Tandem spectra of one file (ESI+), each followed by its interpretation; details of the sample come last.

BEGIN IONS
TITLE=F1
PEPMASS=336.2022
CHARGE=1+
169.086 336 C9H13O3+
139.075 100 C8H11O2+
125.060 471 C7H9O2+
123.081 905
116.079 84
115.076 999 C6H11O2+
111.044 183 C6H7O2+
109.065 403 C7H9O+
101.060 910 C5H9O2+
99.081 85 C6H11O+
99.044 237 C5H7O2+
97.065 919 C6H9O+
95.086 109 C7H11+
85.029 114 C4H5O2+
73.065 88 C4H9O+
69.070 104 C5H9+
59.050 122 C3H7O+
55.055 99 C4H7+
END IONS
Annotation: Ion C15H30NO7+, likely [M+NH4]+ of C15H26O7; structure open. It comes off at 179 s.

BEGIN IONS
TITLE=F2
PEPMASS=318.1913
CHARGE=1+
183.102 113 C10H15O3+
169.086 111 C9H13O3+
165.092 77 C10H13O2+
143.071 160 C7H11O3+
139.076 105 C8H11O2+
137.096 116 C9H13O+
125.060 375 C7H9O2+
123.081 285
115.076 372 C6H11O2+
113.060 308 C6H9O2+
111.081 147 C7H11O+
111.044 160 C6H7O2+
109.065 184 C7H9O+
101.060 318 C5H9O2+
99.044 222 C5H7O2+
97.065 999 C6H9O+
95.086 144 C7H11+
59.050 82 C3H7O+
END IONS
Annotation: Ion C15H28NO6+, likely [M+NH4]+ of C15H24O6; structure open. It comes off at 185 s.
Structure candidates for C15H24O6 [M+NH4]+, most likely first: CC=COC1C(C2COC(C)(C)O2)OC2OC(C)(C)OC21: 11%; other: 89%

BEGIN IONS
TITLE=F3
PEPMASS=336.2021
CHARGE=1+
203.092 96 C9H15O5+
169.086 248 C9H13O3+
157.087 76 C8H13O3+
145.050 170 C6H9O4+
125.060 255 C7H9O2+
123.081 914
115.076 999 C6H11O2+
111.044 150 C6H7O2+
109.065 241 C7H9O+
101.060 797 C5H9O2+
99.044 344 C5H7O2+
97.065 824 C6H9O+
95.086 160 C7H11+
89.060 165 C4H9O2+
85.029 80 C4H5O2+
73.065 95 C4H9O+
69.070 71 C5H9+
59.050 150 C3H7O+
END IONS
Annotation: Ion C15H30NO7+, likely [M+NH4]+ of C15H26O7; structure open. It comes off at 174 s.

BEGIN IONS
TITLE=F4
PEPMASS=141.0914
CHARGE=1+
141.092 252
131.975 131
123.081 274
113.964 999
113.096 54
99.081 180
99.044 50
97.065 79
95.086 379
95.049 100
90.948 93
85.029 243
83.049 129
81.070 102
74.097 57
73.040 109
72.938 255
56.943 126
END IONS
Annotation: Ion C8H13O2+, likely [M+H]+ of C8H12O2; structure open. Much of the strong signal is not assigned to this ion. It comes off at 191 s.

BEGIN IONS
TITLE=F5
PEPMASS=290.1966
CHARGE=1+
227.128 269 C12H19O4+ loss of C2H9NO
209.118 113 C12H17O3+ loss of C2H11NO2
169.086 999
167.108 220
139.112 152 C9H15O+
127.076 476 C7H11O2+
123.081 304
121.102 115 C9H13+
115.076 117 C6H11O2+
113.060 191 C6H9O2+
111.044 184 C6H7O2+
109.101 101 C8H13+
109.065 215 C7H9O+
101.060 397 C5H9O2+
99.080 113 C6H11O+
99.044 417 C5H7O2+
97.065 576 C6H9O+
95.086 269 C7H11+
END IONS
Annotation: Ion C14H28NO5+, likely [M+NH4]+ of C14H24O5; structure open. It comes off at 187 s.

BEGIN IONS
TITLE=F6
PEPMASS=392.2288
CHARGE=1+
213.113 294 C11H17O4+
169.086 458 C9H13O3+
153.091 268 C9H13O2+
149.024 786 C8H5O3+
139.076 377 C8H11O2+
137.097 201 C9H13O+
125.060 234 C7H9O2+
123.081 610
121.102 236 C9H13+
115.076 378 C6H11O2+
113.060 421 C6H9O2+
111.081 534 C7H11O+
109.065 439 C7H9O+
101.060 443 C5H9O2+
99.044 534 C5H7O2+
97.065 999 C6H9O+
95.086 214 C7H11+
95.049 308 C6H7O+
END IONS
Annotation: Ion C18H34NO8+, likely [M+NH4]+ of C18H30O8; structure open. It comes off at 181 s.

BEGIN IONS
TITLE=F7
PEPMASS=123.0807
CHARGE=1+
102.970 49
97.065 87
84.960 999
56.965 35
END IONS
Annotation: Tentative composition C8H11O+. Possibly formed in the source. Much of the strong signal is not assigned to this ion. It comes off at 192 s.

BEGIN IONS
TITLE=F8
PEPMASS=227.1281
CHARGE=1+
191.107 197 C12H15O2+ loss of 2 H2O
169.086 539 C9H13O3+ loss of C3H6O
167.107 152 C10H15O2+ loss of C2H4O2
163.112 201 C11H15O+ loss of CH2O2 + H2O
151.076 113 C9H11O2+ loss of C3H8O2
149.096 388 C10H13O+ loss of C2H6O3
135.081 174 C9H11O+ loss of C3H8O3
123.081 999
121.101 472 C9H13+
113.060 217 C6H9O2+
111.044 136 C6H7O2+
109.065 517 C7H9O+
107.086 138 C8H11+
99.080 194 C6H11O+
97.065 136 C6H9O+
81.070 123 C6H9+
72.081 232
57.034 113 C3H5O+
END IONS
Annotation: Ion C12H19O4+, likely [M+H]+ of C12H18O4; structure open. It comes off at 173 s.

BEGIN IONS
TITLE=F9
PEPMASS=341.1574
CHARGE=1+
341.157 550 C15H26NaO7+ precursor
253.177 126 C13H26NaO3+ loss of C2O4
235.132 97 C12H20NaO3+
209.079 999 C9H14NaO4+
197.115 82 C9H18NaO3+
183.063 755 C7H12NaO4+
181.084 120 C8H14NaO3+
138.066 101
137.060 77 C8H9O2+
123.081 148
123.042 110 C5H8NaO2+
111.081 82 C7H11O+
111.044 81 C6H7O2+
109.065 75 C7H9O+
99.045 142 C5H7O2+
97.065 138 C6H9O+
95.086 103 C7H11+
59.050 65 C3H7O+
END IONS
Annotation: Ion C15H26NaO7+, likely [M+Na]+ of C15H26O7; structure open. It comes off at 177 s.

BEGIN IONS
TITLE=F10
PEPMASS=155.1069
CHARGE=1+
155.107 119 C9H15O2+ precursor
137.096 144 C9H13O+ loss of H2O
123.081 52
113.964 30
113.096 65 C7H13O+ loss of C2H2O
113.060 32
111.081 29
109.101 304 C8H13+ loss of CH2O2
109.065 67 C7H9O+ loss of C2H6O
99.044 36
97.065 215 C6H9O+ loss of C3H6O
95.086 406 C7H11+ loss of C2H4O2
85.028 31
81.070 59 C6H9+ loss of C3H6O2
72.081 999
67.055 69 C5H7+ loss of C4H8O2
57.070 150 C4H9+ loss of C5H6O2
55.055 52 C4H7+
END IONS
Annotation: Ion C9H15O2+, likely [M+H]+ of C9H14O2; structure open. It comes off at 192 s.

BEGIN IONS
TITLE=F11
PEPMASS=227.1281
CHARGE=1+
193.123 248
175.112 183
169.086 237 C9H13O3+ loss of C3H6O
155.071 184 C8H11O3+ loss of C4H8O
151.112 175 C10H15O+ loss of C2H4O3
147.117 181 C11H15+ loss of CH4O4
135.081 192 C9H11O+ loss of C3H8O3
127.076 107 C7H11O2+
125.097 118 C8H13O+
123.117 200 C9H15+
123.081 443
113.060 261 C6H9O2+
111.081 134 C7H11O+
109.065 999 C7H9O+
107.086 250 C8H11+
97.065 230 C6H9O+
81.070 220 C6H9+
57.034 132 C3H5O+
END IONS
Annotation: Ion C12H19O4+, likely [M+H]+ of C12H18O4; structure open. It comes off at 187 s.

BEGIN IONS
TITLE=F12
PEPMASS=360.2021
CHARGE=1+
169.086 121 C9H13O3+
167.106 60 C10H15O2+
167.071 61 C9H11O3+
165.092 70 C10H13O2+
164.079 73
163.076 999 C10H11O2+
139.076 68 C8H11O2+
137.096 83 C9H13O+
125.060 99 C7H9O2+
123.081 183
115.076 84 C6H11O2+
113.060 81 C6H9O2+
111.081 65 C7H11O+
109.065 115 C7H9O+
105.034 260 C7H5O+
101.060 123 C5H9O2+
99.044 97 C5H7O2+
97.065 210 C6H9O+
END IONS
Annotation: Tentative composition C17H30NO7+. Another ion of the same compound would help confirm this. It comes off at 189 s.

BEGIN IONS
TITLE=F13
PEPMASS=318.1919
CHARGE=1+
169.086 468 C9H13O3+
139.076 150 C8H11O2+
137.096 150 C9H13O+
125.060 300 C7H9O2+
123.081 457
115.076 420 C6H11O2+
113.060 411 C6H9O2+
111.081 157 C7H11O+
111.044 190 C6H7O2+
109.065 496 C7H9O+
101.060 697 C5H9O2+
99.081 159 C6H11O+
99.044 257 C5H7O2+
97.065 999 C6H9O+
95.086 231 C7H11+
83.049 156 C5H7O+
81.070 168 C6H9+
59.050 150 C3H7O+
END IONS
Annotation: Ion C15H28NO6+, likely [M+NH4]+ of C15H24O6; structure open. It comes off at 179 s.

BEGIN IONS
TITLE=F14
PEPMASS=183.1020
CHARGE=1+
183.102 91 C10H15O3+ precursor
165.092 151 C10H13O2+ loss of H2O
159.969 87
147.081 89 C10H11O+ loss of 2 H2O
141.959 230
137.096 194 C9H13O+ loss of CH2O2
131.975 114
125.097 71 C8H13O+ loss of C2H2O2
125.060 100 C7H9O2+ loss of C3H6O
124.084 129
123.117 200
123.081 999
119.086 85 C9H11+ loss of CH2O2 + H2O
113.964 843
113.060 145 C6H9O2+ loss of C4H6O
107.086 133 C8H11+ loss of C2H4O3
101.950 160
95.086 260 C7H11+ loss of C3H4O3
END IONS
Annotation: Ion C10H15O3+, likely [M+H]+ of C10H14O3; structure open. It comes off at 180 s.

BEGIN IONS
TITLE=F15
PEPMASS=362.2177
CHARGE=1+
169.086 207 C9H13O3+
127.076 127 C7H11O2+
125.060 159 C7H9O2+
123.081 469
115.076 480 C6H11O2+
113.060 352 C6H9O2+
111.081 180 C7H11O+
111.044 145 C6H7O2+
109.065 307 C7H9O+
101.060 439 C5H9O2+
99.080 138 C6H11O+
99.044 573 C5H7O2+
97.065 999 C6H9O+
95.086 223 C7H11+
95.050 124 C6H7O+
83.050 131 C5H7O+
71.050 174 C4H7O+
59.050 129 C3H7O+
END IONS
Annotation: Ion C17H32NO7+, likely [M+NH4]+ of C17H28O7; structure open. It comes off at 188 s.
Structure candidates, most likely first: Monic acid A, CC(=CC(=O)O)CC1OCC(CC2OC2C(C)C(C)O)C(O)C1O as [M+NH4]+: 20%; CC(COCCN)OC1C(C2COC(C)(C)O2)OC2OC(C)(C)OC21 as [M+H]+: 3%; other: 77%

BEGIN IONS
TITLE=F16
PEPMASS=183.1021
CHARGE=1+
183.102 118 C10H15O3+ precursor
165.091 136 C10H13O2+ loss of H2O
141.959 266
137.097 248 C9H13O+ loss of CH2O2
131.975 106
125.096 122 C8H13O+ loss of C2H2O2
124.084 123
123.117 278
123.081 999
119.086 118 C9H11+ loss of CH2O2 + H2O
113.964 878
113.060 287 C6H9O2+ loss of C4H6O
107.086 188 C8H11+ loss of C2H4O3
101.950 118
95.086 296 C7H11+ loss of C3H4O3
95.049 293 C6H7O+ loss of C4H8O2
71.049 95 C4H7O+
67.055 110 C5H7+
END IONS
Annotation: Ion C10H15O3+, likely [M+H]+ of C10H14O3; structure open. It comes off at 174 s.

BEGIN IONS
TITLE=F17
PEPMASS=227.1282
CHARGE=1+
193.123 148
175.112 141
169.086 304 C9H13O3+ loss of C3H6O
165.128 80 C11H17O+ loss of CH2O3
151.112 108 C10H15O+ loss of C2H4O3
147.117 149 C11H15+ loss of CH4O4
135.081 245 C9H11O+ loss of C3H8O3
125.096 81 C8H13O+
123.117 175 C9H15+
123.081 295
113.060 86 C6H9O2+
111.081 81 C7H11O+
111.044 84 C6H7O2+
110.068 61
109.065 999 C7H9O+
107.086 195 C8H11+
95.086 67 C7H11+
81.070 228 C6H9+
END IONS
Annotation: Ion C12H19O4+, likely [M+H]+ of C12H18O4; structure open. It comes off at 181 s.

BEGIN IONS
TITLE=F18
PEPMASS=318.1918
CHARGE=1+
169.087 290 C9H13O3+
139.076 218 C8H11O2+
137.096 197 C9H13O+
125.060 450 C7H9O2+
123.081 573
115.076 768 C6H11O2+
113.060 619 C6H9O2+
111.081 263 C7H11O+
109.065 477 C7H9O+
101.060 624 C5H9O2+
99.081 204 C6H11O+
99.044 577 C5H7O2+
97.065 999 C6H9O+
95.086 286 C7H11+
85.029 219 C4H5O2+
83.049 165 C5H7O+
71.049 173 C4H7O+
59.050 174 C3H7O+
END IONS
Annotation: Ion C15H28NO6+, likely [M+NH4]+ of C15H24O6; structure open. It comes off at 174 s.

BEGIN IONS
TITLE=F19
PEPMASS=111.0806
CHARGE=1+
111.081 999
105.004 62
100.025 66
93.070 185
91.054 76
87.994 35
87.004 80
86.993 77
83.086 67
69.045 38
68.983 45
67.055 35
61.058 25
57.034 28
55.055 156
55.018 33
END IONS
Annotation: The ion is C7H11O+. It comes off at 187 s.

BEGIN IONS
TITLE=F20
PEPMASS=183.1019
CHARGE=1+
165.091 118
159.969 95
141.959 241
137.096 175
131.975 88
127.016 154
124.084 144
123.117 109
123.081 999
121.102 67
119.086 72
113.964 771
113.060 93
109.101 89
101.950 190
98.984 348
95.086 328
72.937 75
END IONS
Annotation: Ion C10H15O3+, likely [M+H]+ of C10H14O3; structure open. It comes off at 186 s.

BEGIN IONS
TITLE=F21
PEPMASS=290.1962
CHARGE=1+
227.128 188 C12H19O4+ loss of C2H9NO
195.102 163 C11H15O3+ loss of C3H13NO2
169.086 664
167.107 116
139.112 100 C9H15O+
137.097 193 C9H13O+
127.076 248 C7H11O2+
123.081 437
121.102 108 C9H13+
113.060 159 C6H9O2+
111.044 104 C6H7O2+
109.101 220 C8H13+
109.065 156 C7H9O+
101.060 579 C5H9O2+
99.044 574 C5H7O2+
97.065 999 C6H9O+
95.086 656 C7H11+
59.050 139 C3H7O+
END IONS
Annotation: Ion C14H28NO5+, likely [M+NH4]+ of C14H24O5; structure open. It comes off at 193 s.

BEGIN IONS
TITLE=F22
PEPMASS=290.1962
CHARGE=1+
255.122 108
237.113 82
227.128 283 C12H19O4+ loss of C2H9NO
195.101 85
185.117 96 C10H17O3+
169.086 999
167.107 245
139.112 182 C9H15O+
127.076 437 C7H11O2+
123.081 230
121.101 84 C9H13+
113.060 121 C6H9O2+
111.044 149 C6H7O2+
109.065 229 C7H9O+
101.060 375 C5H9O2+
99.044 164 C5H7O2+
97.065 312 C6H9O+
95.086 170 C7H11+
END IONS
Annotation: Ion C14H28NO5+, likely [M+NH4]+ of C14H24O5; structure open. It comes off at 179 s.

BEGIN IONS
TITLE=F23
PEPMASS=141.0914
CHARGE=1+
141.091 306 C8H13O2+ precursor
131.975 141
123.081 460
113.964 999
99.081 307 C6H11O+ loss of C2H2O
99.044 125 C5H7O2+ loss of C3H6
97.065 66 C6H9O+ loss of C2H4O
95.086 708 C7H11+ loss of CH2O2
95.032 68
90.948 97
86.087 64
85.029 333 C4H5O2+ loss of C4H8
83.086 110 C6H11+ loss of C2H2O2
83.049 104 C5H7O+ loss of C3H6O
73.040 192
72.938 246
67.055 62 C5H7+ loss of C3H6O2
56.943 150
END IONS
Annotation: Ion C8H13O2+, likely [M+H]+ of C8H12O2; structure open. It comes off at 185 s.
Structure candidates for C8H12O2 [M+H]+, most likely first: oct-3-ene-2,7-dione, CC(=O)C=CCCC(C)=O: 7%; 2-ethylidene-5-oxohexanal, CC=C(C=O)CCC(C)=O: 5%; 3-methylideneheptane-2,6-dione, C=C(CCC(C)=O)C(C)=O: 4%; other: 84%

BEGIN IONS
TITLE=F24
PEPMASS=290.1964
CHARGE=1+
255.124 95
227.128 209 C12H19O4+ loss of C2H9NO
209.118 103 C12H17O3+ loss of C2H11NO2
185.118 89 C10H17O3+
169.086 999
167.108 179
139.112 193 C9H15O+
127.076 377 C7H11O2+
123.081 243
121.101 133 C9H13+
113.060 99 C6H9O2+
111.081 87 C7H11O+
111.044 143 C6H7O2+
109.065 256 C7H9O+
101.060 294 C5H9O2+
99.044 96 C5H7O2+
97.065 237 C6H9O+
95.085 111 C7H11+
END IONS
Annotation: Ion C14H28NO5+, likely [M+NH4]+ of C14H24O5; structure open. It comes off at 174 s.

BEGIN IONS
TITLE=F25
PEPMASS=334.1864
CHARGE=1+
169.086 383 C9H13O3+
139.076 104 C8H11O2+
127.075 100 C7H11O2+
125.060 290 C7H9O2+
123.081 765
115.076 838 C6H11O2+
113.060 244 C6H9O2+
111.081 139 C7H11O+
111.044 196 C6H7O2+
109.065 296 C7H9O+
101.060 761 C5H9O2+
99.044 390 C5H7O2+
97.065 999 C6H9O+
95.086 143 C7H11+
85.029 316 C4H5O2+
83.049 94 C5H7O+
59.050 158 C3H7O+
55.055 105 C4H7+
END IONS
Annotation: Ion C15H28NO7+, likely [M+NH4]+ of C15H24O7; structure open. It comes off at 184 s.

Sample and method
Sample origin: Homo sapiens
MS platform: Q Exactive
Preparation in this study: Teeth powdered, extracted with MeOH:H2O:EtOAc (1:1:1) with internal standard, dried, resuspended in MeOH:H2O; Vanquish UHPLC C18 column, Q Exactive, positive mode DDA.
Material: tooth crown (enamel and dentin)
Treatment: no bleaching (control)
Method: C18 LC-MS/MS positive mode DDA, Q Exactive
Title: phase 3 300 human teeth samples
MassIVE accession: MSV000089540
